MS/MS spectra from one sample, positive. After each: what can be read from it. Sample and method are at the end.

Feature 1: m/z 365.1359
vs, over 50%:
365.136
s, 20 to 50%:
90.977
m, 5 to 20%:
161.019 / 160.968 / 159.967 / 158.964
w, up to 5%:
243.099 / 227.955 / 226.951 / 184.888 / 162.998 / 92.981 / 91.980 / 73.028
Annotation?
Composition C20H22NaO5+; not identified further. This ion alone may not settle the call. Eluted at 7.6 min.

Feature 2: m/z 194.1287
vs, over 50%:
194.130 [precursor] / 136.087 [C7H10N3+ loss of C3H6O] / 89.060
s, 20 to 50%:
176.081 / 153.064 / 152.118 [C8H14N3+ loss of C2H2O] / 152.082 [C7H10N3O+ loss of C3H6] / 135.117 / 135.092 [C8H11N2+ loss of C2H5NO] / 59.061 [C2H7N2+]
m, 5 to 20%:
153.102 [C8H13N2O+ loss of C2H3N] / 124.087 [C6H10N3+ loss of C4H6O] / 111.092 [C6H11N2+ loss of C4H5NO] / 109.076 [C6H9N2+ loss of C4H7NO]
Annotation?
Ion C10H16N3O+, likely [M+H]+ of C10H15N3O; structure open. A better scan would help confirm this. Eluted at 7.6 min.

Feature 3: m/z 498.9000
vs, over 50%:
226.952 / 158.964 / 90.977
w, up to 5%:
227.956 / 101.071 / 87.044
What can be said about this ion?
Probably not a sample metabolite as such: salt cluster ion, C7H3O10F6Na6+. Eluted at 7.6 min.

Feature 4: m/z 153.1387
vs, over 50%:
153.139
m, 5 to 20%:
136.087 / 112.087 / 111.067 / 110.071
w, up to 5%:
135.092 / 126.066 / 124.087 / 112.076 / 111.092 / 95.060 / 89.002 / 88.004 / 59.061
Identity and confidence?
Best ion formula, uncertain: C9H17N2+. Eluted at 7.6 min.

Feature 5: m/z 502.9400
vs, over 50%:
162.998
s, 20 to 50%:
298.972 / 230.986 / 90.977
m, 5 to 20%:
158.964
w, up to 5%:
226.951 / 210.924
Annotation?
Likely inorganic or metal-containing ion. Eluted at 7.6 min.

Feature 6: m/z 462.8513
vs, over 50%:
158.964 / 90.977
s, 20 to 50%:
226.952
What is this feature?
Probably not a sample metabolite as such: salt cluster ion, C4H8O10Cl2Na6K+. Eluted at 7.6 min.

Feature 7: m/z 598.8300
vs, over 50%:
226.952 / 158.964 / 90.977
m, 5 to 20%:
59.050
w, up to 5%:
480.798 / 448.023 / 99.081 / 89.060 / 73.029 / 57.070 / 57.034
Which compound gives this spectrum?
Likely inorganic or metal-containing ion. Eluted at 7.6 min.

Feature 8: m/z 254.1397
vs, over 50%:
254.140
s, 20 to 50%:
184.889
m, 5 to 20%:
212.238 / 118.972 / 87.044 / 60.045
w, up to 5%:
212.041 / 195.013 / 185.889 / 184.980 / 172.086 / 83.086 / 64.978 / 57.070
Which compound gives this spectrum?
Best ion formula, uncertain: C13H20NO4+. The call may need more than this one scan. Eluted at 7.6 min.

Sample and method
Source: Homo sapiens
MS platform: Q Exactive
Run details: method: C18 reverse phase, positive ESI, Q Exactive; extract: ethanol-water (9:1); time: day 0; material: arm skin swab
